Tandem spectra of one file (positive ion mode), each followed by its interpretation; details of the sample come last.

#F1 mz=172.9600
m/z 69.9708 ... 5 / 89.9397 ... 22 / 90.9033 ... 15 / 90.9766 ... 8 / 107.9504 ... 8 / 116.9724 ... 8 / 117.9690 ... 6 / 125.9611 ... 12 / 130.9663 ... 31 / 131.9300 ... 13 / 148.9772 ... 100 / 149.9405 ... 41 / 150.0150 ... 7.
Likely inorganic or metal-containing ion. tR 7.3 min.

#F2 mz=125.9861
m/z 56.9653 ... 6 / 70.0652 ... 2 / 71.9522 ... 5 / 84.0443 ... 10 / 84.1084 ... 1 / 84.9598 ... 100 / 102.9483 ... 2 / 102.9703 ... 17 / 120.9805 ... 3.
Reads as calcium adduct ion (CaC3H4NO2+). tR 7.3 min.

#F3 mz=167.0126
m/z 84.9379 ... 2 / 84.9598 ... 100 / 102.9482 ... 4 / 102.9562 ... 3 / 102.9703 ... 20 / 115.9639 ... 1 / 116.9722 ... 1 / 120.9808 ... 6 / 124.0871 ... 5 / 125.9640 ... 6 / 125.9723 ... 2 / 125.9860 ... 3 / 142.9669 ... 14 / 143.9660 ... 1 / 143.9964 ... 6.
Likely inorganic or metal-containing ion. tR 7.3 min.

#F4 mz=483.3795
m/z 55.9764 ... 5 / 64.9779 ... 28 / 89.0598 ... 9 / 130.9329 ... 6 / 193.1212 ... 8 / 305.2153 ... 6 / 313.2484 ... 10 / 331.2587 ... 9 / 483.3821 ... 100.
Ion formula probably C30H52NaO3+. This scan alone may not settle the call. tR 7.4 min.

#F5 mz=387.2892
m/z 64.9776 ... 5 / 104.8924 ... 6 / 135.0810 ... 5 C9H11O+ / 151.0757 ... 37 C9H11O2+ / 175.1118 ... 41 C12H15O+ / 176.9910 ... 6 / 177.0914 ... 25 C11H13O2+ / 189.1274 ... 19 C13H17O+ / 191.1063 ... 100 C12H15O2+ / 192.1103 ... 6 / 205.1224 ... 35 C13H17O2+ / 235.8100 ... 6 / 320.0876 ... 6 / 366.2677 ... 5 / 387.2889 ... 29 C25H39O3+ precursor.
Ion formula probably C25H39O3+. tR 7.4 min.
Possible structures (probability): 25% 11'-Carboxy-gamma-chromanol, Cc1c(O)cc2c(c1C)OC(C)(CCCC(C)CCCC(C)CCC(=O)O)CC2 as [M+H-H2O]+; 6% CC(=O)C(C)CCCC(C)=CCCC1(C)CCc2c(C)c(O)c(C)c(C)c2O1 as [M+H]+; 69% not listed

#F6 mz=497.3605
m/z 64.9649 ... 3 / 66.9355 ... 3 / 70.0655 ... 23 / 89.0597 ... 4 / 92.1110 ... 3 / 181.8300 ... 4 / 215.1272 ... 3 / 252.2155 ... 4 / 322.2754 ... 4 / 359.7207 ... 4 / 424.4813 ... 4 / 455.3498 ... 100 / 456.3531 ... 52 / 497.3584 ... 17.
Neutral losses: C2H2O to 455.3498. Low-mass fragments fit 70.0655 C4H8N+. Commonly read as 70.0655 (proline immonium), though other structures fit. tR 7.4 min.

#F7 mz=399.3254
m/z 51.0158 ... 5 / 55.0545 ... 6 C4H7+ / 57.0703 ... 15 C4H9+ / 83.0857 ... 11 C6H11+ / 95.0854 ... 9 C7H11+ / 104.9056 ... 6 / 199.0726 ... 15 / 201.1270 ... 13 C14H17O+ / 215.1430 ... 34 C15H19O+ / 227.1437 ... 8 C16H19O+ / 233.1539 ... 11 C15H21O2+ / 234.8922 ... 7 / 245.1532 ... 11 C16H21O2+ / 284.8297 ... 7 / 311.2944 ... 7 C20H39O2+ / 399.3265 ... 100 C27H43O2+ precursor.
Ion formula probably C27H43O2+. tR 7.4 min.
Possible structures for C27H42O2 [M+H]+ (probability): 7% CC(C)CCCC(C)C1CCC2C3=C(CCC21C)C1(C)CCC(O)CC1=CC3=O; 5% CCCCCC1(C2CCC(CCC)CC2)CCC(C(=O)Oc2ccccc2)CC1; 88% not listed

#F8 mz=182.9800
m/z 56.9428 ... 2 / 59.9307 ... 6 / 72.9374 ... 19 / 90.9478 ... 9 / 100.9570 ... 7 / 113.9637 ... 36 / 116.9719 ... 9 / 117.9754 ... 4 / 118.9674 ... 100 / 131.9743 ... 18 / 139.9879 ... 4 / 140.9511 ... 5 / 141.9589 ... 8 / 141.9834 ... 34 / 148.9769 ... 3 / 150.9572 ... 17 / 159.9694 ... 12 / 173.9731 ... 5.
Likely inorganic or metal-containing ion. tR 7.4 min.

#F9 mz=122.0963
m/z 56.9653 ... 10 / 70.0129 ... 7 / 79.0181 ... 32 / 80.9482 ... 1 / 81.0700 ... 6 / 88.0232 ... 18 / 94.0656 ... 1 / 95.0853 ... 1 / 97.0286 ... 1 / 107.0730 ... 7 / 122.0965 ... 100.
Ion formula C8H12N+; adduct and structure open. This scan alone may not settle the call. tR 7.5 min.

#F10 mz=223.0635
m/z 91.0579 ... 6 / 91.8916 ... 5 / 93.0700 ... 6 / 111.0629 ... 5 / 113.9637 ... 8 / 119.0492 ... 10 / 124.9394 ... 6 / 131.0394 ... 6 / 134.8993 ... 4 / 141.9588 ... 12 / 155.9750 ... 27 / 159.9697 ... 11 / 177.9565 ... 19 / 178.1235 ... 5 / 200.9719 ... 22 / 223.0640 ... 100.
Likely inorganic or metal-containing ion. tR 7.6 min.

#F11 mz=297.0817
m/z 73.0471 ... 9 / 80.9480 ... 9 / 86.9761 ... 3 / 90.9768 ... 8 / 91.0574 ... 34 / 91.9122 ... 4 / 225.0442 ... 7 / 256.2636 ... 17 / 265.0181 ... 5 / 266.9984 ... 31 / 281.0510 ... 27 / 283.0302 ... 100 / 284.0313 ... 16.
Reads as iron adduct ion (FeC10H25O4S+). tR 7.6 min.

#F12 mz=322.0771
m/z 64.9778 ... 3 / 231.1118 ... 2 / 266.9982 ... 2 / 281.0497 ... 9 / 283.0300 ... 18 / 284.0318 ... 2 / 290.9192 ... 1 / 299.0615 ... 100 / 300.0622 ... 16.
Likely siloxane background ion. tR 7.6 min.

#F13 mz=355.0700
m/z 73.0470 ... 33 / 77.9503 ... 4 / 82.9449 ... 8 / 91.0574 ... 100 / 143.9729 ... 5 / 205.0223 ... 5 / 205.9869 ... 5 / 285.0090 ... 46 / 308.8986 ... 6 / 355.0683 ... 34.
Likely siloxane background ion. tR 7.6 min.

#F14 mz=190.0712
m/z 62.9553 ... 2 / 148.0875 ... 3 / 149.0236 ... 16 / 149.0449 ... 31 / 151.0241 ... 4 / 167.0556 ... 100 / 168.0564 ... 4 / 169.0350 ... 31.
Likely siloxane background ion. tR 7.6 min.

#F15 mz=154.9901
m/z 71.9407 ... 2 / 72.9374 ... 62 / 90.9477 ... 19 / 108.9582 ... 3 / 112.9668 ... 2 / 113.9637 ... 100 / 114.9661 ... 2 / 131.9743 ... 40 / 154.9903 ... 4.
Likely inorganic or metal-containing ion. tR 7.7 min.

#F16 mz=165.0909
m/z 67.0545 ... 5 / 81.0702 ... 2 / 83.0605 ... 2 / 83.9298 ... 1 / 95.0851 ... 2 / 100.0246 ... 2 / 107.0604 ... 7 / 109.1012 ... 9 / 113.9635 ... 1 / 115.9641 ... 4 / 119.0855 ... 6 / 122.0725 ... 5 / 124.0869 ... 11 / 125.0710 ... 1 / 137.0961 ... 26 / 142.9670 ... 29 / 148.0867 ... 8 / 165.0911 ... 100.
Likely formula C10H12O2 ([M+H]+, ion C10H13O2+). tR 7.7 min.

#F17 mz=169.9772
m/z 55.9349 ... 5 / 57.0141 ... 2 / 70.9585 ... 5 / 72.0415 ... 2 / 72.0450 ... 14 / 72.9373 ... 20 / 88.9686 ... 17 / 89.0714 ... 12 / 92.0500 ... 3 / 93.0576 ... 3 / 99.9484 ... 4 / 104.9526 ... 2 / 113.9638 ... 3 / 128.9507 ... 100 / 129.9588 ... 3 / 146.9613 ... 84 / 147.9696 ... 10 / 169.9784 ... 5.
Likely inorganic or metal-containing ion. tR 7.7 min.

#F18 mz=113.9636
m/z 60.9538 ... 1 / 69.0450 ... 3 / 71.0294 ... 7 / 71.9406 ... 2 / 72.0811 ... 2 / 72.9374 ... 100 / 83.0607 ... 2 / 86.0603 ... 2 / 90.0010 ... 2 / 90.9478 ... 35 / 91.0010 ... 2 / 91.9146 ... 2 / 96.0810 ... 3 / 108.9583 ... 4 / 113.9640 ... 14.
Reads as iron adduct ion (FeC2H4NO+). tR 7.7 min.

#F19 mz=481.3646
m/z 82.9455 ... 2 / 85.9972 ... 2 / 117.8580 ... 2 / 183.8081 ... 2 / 191.1042 ... 11 C10H16NaO2+ / 313.1352 ... 2 / 329.2449 ... 18 C20H34NaO2+ / 383.1235 ... 3 / 439.3180 ... 5 C27H44NaO3+ / 440.3199 ... 3 / 481.3667 ... 100 C30H50NaO3+ precursor.
Ion formula probably C30H50NaO3+. tR 7.7 min.

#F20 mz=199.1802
m/z 53.9560 ... 3 / 74.0967 ... 100 C4H12N+ / 90.9767 ... 89 / 91.0541 ... 59 C7H7+ / 92.0580 ... 5 / 100.0756 ... 32 C5H10NO+ / 102.0912 ... 5 C5H12NO+ / 115.9644 ... 14 / 116.9613 ... 6 / 117.9594 ... 74 / 134.9727 ... 5 / 135.9700 ... 24 / 158.1539 ... 43 C9H20NO+ / 199.1798 ... 32 C11H23N2O+ precursor.
Ion formula probably C11H23N2O+. Likely class: Organic carbonic acids and derivatives. tR 7.7 min.

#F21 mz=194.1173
m/z 58.0656 ... 21 C3H8N+ / 70.9420 ... 2 / 70.9580 ... 2 / 71.9522 ... 5 / 72.9373 ... 1 / 107.0491 ... 1 / 111.9683 ... 13 / 111.9843 ... 3 / 112.9668 ... 8 / 112.9785 ... 1 / 129.9790 ... 8 / 130.9664 ... 5 / 130.9772 ... 4 / 130.9883 ... 1 / 135.0440 ... 61 C8H7O2+ / 136.0471 ... 3 / 148.9771 ... 9 / 194.1176 ... 100 C11H16NO2+ precursor.
Likely formula C11H16NO2 ([M]+, ion C11H16NO2+). tR 7.7 min.
Possible structures for C11H16NO2 [M]+ (probability): 53% (4-carboxyphenyl)methyl-trimethylazanium, C[N+](C)(C)Cc1ccc(C(=O)O)cc1; 47% not listed

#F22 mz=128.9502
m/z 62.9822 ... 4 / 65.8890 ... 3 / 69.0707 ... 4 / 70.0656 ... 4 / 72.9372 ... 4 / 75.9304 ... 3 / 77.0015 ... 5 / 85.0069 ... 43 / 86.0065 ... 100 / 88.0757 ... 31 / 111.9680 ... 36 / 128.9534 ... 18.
Ion formula probably C2H3Cl2O2+. Some main peaks are unassigned, so the spectrum may be mixed. tR 7.7 min.

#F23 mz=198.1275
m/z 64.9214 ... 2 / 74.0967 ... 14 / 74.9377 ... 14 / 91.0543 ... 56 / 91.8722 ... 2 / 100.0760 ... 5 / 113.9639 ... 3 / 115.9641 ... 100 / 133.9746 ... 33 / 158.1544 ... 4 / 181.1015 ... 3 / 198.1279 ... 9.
Ion formula C14H16N+; adduct and structure open. Some main peaks are unassigned, so the spectrum may be mixed. tR 7.7 min.

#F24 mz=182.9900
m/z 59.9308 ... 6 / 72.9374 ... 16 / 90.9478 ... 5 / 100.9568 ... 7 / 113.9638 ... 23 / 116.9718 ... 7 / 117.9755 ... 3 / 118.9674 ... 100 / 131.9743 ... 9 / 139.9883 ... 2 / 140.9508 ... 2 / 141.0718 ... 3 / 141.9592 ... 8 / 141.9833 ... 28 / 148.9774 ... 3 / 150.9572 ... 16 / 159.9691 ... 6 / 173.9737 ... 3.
Likely inorganic or metal-containing ion. tR 7.9 min.

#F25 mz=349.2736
m/z 59.9789 ... 5 / 70.9914 ... 5 / 89.0604 ... 6 / 90.9770 ... 12 / 123.0809 ... 7 C8H11O+ / 179.1434 ... 100 C12H19O+ / 327.8506 ... 6 / 349.2737 ... 96 C22H37O3+ precursor.
Likely formula C22H36O3 ([M+H]+, ion C22H37O3+). This scan alone may not settle the call. tR 7.9 min.
Possible structures for C22H36O3 [M+H]+ (probability): 45% 12,15-Epoxy-13,14-dimethyleicosa-10,12,14-trienoic acid, CCCCCc1oc(C=CCCCCCCCCC(=O)O)c(C)c1C; 4% 10-(4-octylfuran-3-yl)dec-8-enoic acid, CCCCCCCCc1cocc1CC=CCCCCCCC(=O)O; 51% not listed

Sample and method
Species: Rattus norvegicus
MS platform: Q Exactive
Preparation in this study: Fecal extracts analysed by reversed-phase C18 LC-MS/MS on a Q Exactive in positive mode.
Sample: setting: normal light-dark cycle; material: feces; treatment: prebiotic diet
Project: ONR Primary - Rat - fecal
Tags: ONR, Stool, metabolomics, sleep, GNPS
